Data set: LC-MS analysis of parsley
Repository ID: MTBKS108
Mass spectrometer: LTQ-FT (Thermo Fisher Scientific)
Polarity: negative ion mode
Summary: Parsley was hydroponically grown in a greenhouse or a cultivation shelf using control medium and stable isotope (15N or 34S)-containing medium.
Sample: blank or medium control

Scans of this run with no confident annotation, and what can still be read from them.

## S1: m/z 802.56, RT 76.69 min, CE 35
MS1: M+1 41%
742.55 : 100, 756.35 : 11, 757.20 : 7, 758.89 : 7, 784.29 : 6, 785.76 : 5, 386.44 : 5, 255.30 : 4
Best ion formula, uncertain: C43H81NO10P-. The call may need more than this one scan.

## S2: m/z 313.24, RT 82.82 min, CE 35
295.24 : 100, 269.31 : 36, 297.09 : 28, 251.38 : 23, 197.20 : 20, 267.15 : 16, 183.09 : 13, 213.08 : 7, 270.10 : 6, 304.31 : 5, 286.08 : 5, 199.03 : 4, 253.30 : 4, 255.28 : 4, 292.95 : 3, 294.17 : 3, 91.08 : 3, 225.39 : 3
Best ion formula, uncertain: C18H33O4-. The call may need more than this one scan.

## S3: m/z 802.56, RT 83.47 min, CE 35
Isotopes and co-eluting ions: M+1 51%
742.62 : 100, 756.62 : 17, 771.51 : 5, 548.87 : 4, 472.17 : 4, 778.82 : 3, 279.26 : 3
Best ion formula, uncertain: C43H81NO10P-. The call may need more than this one scan.
